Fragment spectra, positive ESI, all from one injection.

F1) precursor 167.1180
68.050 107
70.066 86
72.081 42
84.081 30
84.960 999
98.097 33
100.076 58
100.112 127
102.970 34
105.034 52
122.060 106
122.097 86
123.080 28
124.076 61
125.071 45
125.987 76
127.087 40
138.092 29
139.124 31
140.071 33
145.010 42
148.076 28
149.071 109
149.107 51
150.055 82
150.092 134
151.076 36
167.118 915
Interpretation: Ion C9H15N2O+, likely [M+H]+ of C9H14N2O; structure open. tR 68 s.

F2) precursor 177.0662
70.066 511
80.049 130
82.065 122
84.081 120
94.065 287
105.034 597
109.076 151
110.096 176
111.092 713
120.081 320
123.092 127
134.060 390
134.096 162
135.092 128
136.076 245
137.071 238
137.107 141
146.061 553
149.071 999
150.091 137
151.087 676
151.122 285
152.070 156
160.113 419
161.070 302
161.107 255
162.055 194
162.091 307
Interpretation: Ion C9H9N2O2+, likely [M+H]+ of C9H8N2O2; structure open. Much of the strong signal is not assigned to this ion. tR 71 s.

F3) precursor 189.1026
60.062 18
69.070 30 = C5H9+ (C6H4N2O lost)
70.065 52 = C4H8N+ (C7H5NO lost)
82.903 20
83.085 30
84.081 53 = C5H10N+ (C6H3NO lost)
86.060 24 = C4H8NO+ (C7H5N lost)
86.096 46
91.054 29 = C7H7+ (C4H6N2O lost)
94.065 27 = C6H8N+ (C5H5NO lost)
95.060 351 = C5H7N2+ (C6H6O lost)
111.081 191 = C7H11O+ (C4H2N2 lost)
120.080 25 = C8H10N+ (C3H3NO lost)
121.076 27 = C7H9N2+ (C4H4O lost)
125.096 140
144.102 58
153.091 62
161.107 54 = C10H13N2+ (CO lost)
171.091 66
172.075 38
172.112 43
189.101 999 = C11H13N2O+ precursor
Interpretation: The ion is C11H13N2O+. This scan alone may not settle the call. Confidence 0.90. tR 70 s.

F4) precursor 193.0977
70.065 999 = C4H8N+ (C6H5NO2 lost)
84.081 121 = C5H10N+ (C5H3NO2 lost)
98.060 113 = C5H8NO+ (C5H5NO lost)
105.070 117 = C8H9+ (C2H4N2O2 lost)
109.076 77 = C6H9N2+ (C4H4O2 lost)
110.060 74 = C6H8NO+ (C4H5NO lost)
121.076 69 = C7H9N2+ (C3H4O2 lost)
125.071 97 = C6H9N2O+ (C4H4O lost)
125.108 76
134.097 185 = C9H12N+ (CHNO2 lost)
135.092 105 = C8H11N2+ (C2H2O2 lost)
136.076 229 = C8H10NO+ (C2H3NO lost)
146.097 147
149.071 804 = C8H9N2O+ (C2H4O lost)
149.107 390 = C9H13N2+ (CO2 lost)
150.056 65 = C8H8NO2+ (C2H5N lost)
150.091 300 = C9H12NO+ (HNCO lost)
151.087 105 = C8H11N2O+ (C2H2O lost)
153.102 208
163.124 175
164.071 119 = C9H10NO2+ (CH3N lost)
166.106 92
167.119 234
177.066 121 = C9H9N2O2+ (CH4 lost)
177.102 498
177.139 398
178.086 284
178.122 293
Interpretation: Best ion formula, uncertain: C10H13N2O2+. This scan alone may not settle the call. Confidence 0.81. tR 68 s.
Candidates, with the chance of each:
O=C1C2CCCN2C(=O)C2=CCCN12 as [M+H]+ (in silico) 0.09
Pelopurin A, O=C1C2CCCN2C(=O)C2(O)CCCN12 as [M+H-H2O]+ 0.03
none of these 0.88

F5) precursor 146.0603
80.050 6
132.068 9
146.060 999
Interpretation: Best ion formula, uncertain: C9H8NO+. This scan alone may not settle the call. tR 69 s.

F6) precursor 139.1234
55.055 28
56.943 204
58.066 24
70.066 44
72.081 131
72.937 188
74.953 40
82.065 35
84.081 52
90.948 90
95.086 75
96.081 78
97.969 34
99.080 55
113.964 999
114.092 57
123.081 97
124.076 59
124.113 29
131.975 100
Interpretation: The ion is C8H15N2+. This scan alone may not settle the call. Much of the strong signal is not assigned to this ion. tR 72 s.

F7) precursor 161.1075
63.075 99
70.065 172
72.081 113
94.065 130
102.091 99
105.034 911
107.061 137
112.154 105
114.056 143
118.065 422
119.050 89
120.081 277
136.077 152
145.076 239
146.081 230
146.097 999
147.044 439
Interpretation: Best ion formula, uncertain: C10H13N2+. tR 73 s.

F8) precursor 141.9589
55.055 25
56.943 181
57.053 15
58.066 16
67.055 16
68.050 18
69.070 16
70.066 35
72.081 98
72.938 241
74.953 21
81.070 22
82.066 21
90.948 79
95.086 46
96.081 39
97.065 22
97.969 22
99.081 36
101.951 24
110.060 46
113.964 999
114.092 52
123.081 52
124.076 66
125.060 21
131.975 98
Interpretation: Likely iron adduct ion: FeC3H4NO2+. Confidence 0.97. tR 72 s.

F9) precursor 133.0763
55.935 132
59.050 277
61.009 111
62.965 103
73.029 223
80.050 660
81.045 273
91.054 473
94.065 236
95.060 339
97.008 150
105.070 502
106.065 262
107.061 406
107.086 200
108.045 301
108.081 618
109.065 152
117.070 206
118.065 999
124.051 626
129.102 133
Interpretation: Best ion formula, uncertain: C8H9N2+. tR 70 s.

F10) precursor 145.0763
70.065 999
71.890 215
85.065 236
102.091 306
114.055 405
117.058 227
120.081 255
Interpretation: Best ion formula, uncertain: C9H9N2+. This scan alone may not settle the call. Much of the strong signal is not assigned to this ion. tR 72 s.

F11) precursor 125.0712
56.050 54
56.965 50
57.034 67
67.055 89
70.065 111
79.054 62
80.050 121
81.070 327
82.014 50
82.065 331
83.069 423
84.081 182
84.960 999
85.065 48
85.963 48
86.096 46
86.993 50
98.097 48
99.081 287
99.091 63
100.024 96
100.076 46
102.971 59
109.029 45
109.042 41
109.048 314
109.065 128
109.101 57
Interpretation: The ion is C6H9N2O+. This scan alone may not settle the call. Much of the strong signal is not assigned to this ion. tR 69 s.

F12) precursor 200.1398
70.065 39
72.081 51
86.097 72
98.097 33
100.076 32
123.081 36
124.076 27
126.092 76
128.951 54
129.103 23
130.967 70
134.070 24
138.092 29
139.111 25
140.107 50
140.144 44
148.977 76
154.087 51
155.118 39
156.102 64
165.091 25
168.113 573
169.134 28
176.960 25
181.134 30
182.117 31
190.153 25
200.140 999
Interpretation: Losses from the precursor: CH4O to 168.113. Fragments with one fitting formula: 168.113 C8H14N3O+, 156.102 C8H14NO2+, 155.118 C8H15N2O+, 154.087 C8H12NO2+, 140.107 C8H14NO+, 126.092 C7H12NO+, 123.081 C8H11O+, 100.076 C5H10NO+, 98.097 C6H12N+, 86.097 C5H12N+, 72.081 C4H10N+, 70.065 C4H8N+. Ranked ion formulas (unconfirmed): C9H18N3O2+ (score 0.18, explains 73%). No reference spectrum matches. tR 69 s.

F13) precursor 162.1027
84.960 16
94.065 29 = C6H8N+ (C3H4N2 lost)
105.034 35
118.981 14
119.060 13 = C7H7N2+ (C2H5N lost)
121.076 141 = C7H9N2+ (C2H3N lost)
135.093 16 = C8H11N2+ (HCN lost)
135.877 13
144.081 14
145.076 15 = C9H9N2+ (NH3 lost)
146.095 15
162.103 999 = C9H12N3+ precursor
Interpretation: Best ion formula, uncertain: C9H12N3+. Confidence 0.82. tR 68 s.

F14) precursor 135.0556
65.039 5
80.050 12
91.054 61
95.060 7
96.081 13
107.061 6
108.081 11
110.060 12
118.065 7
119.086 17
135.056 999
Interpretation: The ion is C7H7N2O+. tR 74 s.

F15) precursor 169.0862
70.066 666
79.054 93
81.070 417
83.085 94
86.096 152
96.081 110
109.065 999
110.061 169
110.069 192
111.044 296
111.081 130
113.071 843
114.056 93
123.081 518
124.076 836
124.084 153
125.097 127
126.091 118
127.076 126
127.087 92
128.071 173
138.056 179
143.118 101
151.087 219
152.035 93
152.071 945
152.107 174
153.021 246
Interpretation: Losses from the precursor: C2H2O to 127.076, CO2 to 125.097, CH2O2 to 123.081, C2H4O2 to 109.065. Fragments with one fitting formula: 138.056 C7H8NO2+, 128.071 C6H10NO2+, 127.087 C6H11N2O+, 127.076 C7H11O2+, 125.097 C8H13O+, 124.076 C7H10NO+, 123.081 C8H11O+, 114.056 C5H8NO2+, 113.071 C5H9N2O+, 111.081 C7H11O+, 111.044 C6H7O2+, 110.061 C6H8NO+, 109.065 C7H9O+, 96.081 C6H10N+, 83.085 C6H11+, 81.070 C6H9+, 79.054 C6H7+. Formula: undetermined. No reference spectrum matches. tR 71 s.

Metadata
Sample origin: Homo sapiens
Acquired on: Q Exactive
Study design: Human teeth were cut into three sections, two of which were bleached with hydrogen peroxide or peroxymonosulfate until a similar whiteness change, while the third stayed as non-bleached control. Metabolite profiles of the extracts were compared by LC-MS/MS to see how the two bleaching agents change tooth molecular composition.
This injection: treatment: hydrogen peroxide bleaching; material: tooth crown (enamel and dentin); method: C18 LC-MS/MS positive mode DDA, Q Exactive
Project: phase 3 300 human teeth samples
Keywords: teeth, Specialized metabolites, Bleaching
